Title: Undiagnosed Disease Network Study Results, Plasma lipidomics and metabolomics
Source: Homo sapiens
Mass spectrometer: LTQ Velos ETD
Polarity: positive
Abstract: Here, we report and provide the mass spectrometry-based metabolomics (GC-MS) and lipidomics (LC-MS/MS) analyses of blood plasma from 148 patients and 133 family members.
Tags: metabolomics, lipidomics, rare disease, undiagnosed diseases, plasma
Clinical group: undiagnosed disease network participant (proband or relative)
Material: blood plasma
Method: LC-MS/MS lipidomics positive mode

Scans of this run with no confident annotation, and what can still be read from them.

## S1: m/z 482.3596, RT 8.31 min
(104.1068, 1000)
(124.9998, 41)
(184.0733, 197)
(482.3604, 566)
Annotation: Likely the lipid LPC O-16:0 (C24H52NO6P, [M+H]+).
Assigned peaks: m/z 104.1068 C5H14NO+; m/z 124.9998 C2H6O4P+; m/z 184.0733 C5H15NO4P+; m/z 482.3604 precursor

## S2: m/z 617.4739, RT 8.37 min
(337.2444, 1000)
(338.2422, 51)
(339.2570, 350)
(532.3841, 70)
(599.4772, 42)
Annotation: Best ion formula, uncertain: C36H66NaO6+. This scan alone may not settle the call.

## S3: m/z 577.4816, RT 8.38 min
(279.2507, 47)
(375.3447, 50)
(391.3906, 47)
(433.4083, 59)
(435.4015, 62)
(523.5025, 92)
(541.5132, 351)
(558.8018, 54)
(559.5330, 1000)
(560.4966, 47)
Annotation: Ion formula C36H65O5+; adduct and structure open. This scan alone may not settle the call. Much of the strong signal is not assigned to this ion.

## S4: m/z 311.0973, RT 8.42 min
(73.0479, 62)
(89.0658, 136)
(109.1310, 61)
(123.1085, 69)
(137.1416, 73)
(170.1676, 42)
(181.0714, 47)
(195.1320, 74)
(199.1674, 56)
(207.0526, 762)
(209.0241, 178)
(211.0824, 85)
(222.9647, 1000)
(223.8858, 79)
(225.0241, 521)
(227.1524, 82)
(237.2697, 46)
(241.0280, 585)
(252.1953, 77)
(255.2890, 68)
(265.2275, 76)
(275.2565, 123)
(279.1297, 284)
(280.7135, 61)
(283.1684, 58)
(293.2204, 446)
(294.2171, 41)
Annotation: Likely siloxane background ion. This scan alone may not settle the call.

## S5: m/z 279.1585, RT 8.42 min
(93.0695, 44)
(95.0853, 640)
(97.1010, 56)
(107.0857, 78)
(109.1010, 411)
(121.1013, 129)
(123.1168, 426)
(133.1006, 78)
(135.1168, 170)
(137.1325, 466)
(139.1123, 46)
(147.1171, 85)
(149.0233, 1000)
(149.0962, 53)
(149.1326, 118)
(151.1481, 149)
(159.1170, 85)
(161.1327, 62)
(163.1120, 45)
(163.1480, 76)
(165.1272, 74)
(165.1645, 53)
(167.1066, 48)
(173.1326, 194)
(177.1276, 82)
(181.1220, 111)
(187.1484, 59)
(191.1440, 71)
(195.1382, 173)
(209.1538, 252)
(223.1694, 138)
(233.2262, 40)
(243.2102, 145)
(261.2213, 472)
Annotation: Likely formula C16H22O4 ([M+H]+, ion C16H23O4+). Likely class: Benzene and substituted derivatives.
Assigned peaks: m/z 93.0695 C7H9+; m/z 95.0853 C7H11+; m/z 97.1010 C7H13+; m/z 107.0857 C8H11+; m/z 109.1010 C8H13+; m/z 121.1013 C9H13+; m/z 123.1168 C9H15+; m/z 133.1006 C10H13+; m/z 135.1168 C10H15+; m/z 137.1325 C10H17+; m/z 139.1123 C9H15O+; m/z 147.1171 C11H15+; m/z 149.0233 C8H5O3+; m/z 149.0962 C10H13O+; m/z 149.1326 C11H17+; m/z 151.1481 C11H19+; m/z 159.1170 C12H15+; m/z 161.1327 C12H17+; m/z 163.1120 C11H15O+; m/z 163.1480 C12H19+; m/z 165.1272 C11H17O+; m/z 165.1645 C12H21+; m/z 167.1066 C10H15O2+; m/z 173.1326 C13H17+; m/z 177.1276 C12H17O+; m/z 181.1220 C11H17O2+ (loss of C5H6O2); m/z 187.1484 C14H19+ (loss of C2H4O4); m/z 195.1382 C12H19O2+ (loss of C4H4O2); m/z 209.1538 C13H21O2+ (loss of C3H2O2); m/z 223.1694 C14H23O2+ (loss of C2O2)
Ranked candidates for C16H22O4 [M+H]+: Dibutyl phthalate, CCCCOC(=O)c1ccccc1C(=O)OCCCC, p=0.30; Diisobutyl phthalate, CC(C)COC(=O)c1ccccc1C(=O)OCC(C)C, p=0.10; MEHP, CCCCC(CC)COC(=O)c1ccccc1C(=O)O, p=0.04; none of these, p=0.56

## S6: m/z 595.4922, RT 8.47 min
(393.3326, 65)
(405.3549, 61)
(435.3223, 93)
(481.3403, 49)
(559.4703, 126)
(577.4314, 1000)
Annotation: Best ion formula, uncertain: C36H67O6+. This scan alone may not settle the call. Much of the strong signal is not assigned to this ion.

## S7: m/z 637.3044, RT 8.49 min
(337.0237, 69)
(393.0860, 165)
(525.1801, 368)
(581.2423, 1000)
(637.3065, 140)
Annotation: Losses from the precursor: C4H8 to 581.2423. Tentative formulas, best first: C28H46N4NaO11+ 0.35. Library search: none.

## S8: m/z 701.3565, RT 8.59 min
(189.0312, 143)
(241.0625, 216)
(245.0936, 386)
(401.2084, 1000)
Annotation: Best ion formula, uncertain: C35H59O10P2+.
Assigned peaks: m/z 189.0312 C7H10O4P+; m/z 241.0625 C11H14O4P+; m/z 245.0936 C11H18O4P+; m/z 401.2084 C20H34O6P+

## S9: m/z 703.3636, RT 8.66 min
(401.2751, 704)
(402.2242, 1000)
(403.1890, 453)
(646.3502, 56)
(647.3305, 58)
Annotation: Best ion formula, uncertain: C35H59O10P2+. What was isolated is the M+2 isotope of that ion.

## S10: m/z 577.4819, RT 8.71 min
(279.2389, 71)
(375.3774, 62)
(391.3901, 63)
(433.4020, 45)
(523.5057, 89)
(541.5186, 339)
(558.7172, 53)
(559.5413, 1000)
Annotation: Ion formula C36H65O5+; adduct and structure open. This scan alone may not settle the call. Much of the strong signal is not assigned to this ion.

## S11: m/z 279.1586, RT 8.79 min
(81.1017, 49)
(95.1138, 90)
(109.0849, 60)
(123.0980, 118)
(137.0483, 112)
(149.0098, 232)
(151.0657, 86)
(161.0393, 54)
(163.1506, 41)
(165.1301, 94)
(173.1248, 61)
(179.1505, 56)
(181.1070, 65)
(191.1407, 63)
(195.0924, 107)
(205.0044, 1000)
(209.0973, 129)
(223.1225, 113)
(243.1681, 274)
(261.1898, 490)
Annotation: Ion formula C16H23O4+; adduct and structure open. This scan alone may not settle the call. Much of the strong signal is not assigned to this ion.

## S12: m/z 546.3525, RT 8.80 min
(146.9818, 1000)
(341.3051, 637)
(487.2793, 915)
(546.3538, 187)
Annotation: Likely the lipid LPC 18:0 (C26H54NO7P, [M+Na]+).
Assigned peaks: m/z 146.9818 C2H5NaO4P+; m/z 341.3051 C21H41O3+; m/z 487.2793 C23H45NaO7P+ (loss of C3H9N); m/z 546.3538 precursor

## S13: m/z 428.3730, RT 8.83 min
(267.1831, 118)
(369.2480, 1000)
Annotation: Best ion formula, uncertain: C25H50NO4+. Much of the strong signal is not assigned to this ion.

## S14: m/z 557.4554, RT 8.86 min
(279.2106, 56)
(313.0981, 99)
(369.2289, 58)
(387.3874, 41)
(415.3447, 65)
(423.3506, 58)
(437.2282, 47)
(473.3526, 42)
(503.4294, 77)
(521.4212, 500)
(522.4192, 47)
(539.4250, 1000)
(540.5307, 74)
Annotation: Best ion formula, uncertain: C36H61O4+. Another ion of the same compound would help confirm this.

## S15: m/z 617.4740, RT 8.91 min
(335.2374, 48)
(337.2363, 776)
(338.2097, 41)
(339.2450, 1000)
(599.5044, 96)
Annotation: Best ion formula, uncertain: C36H66NaO6+.
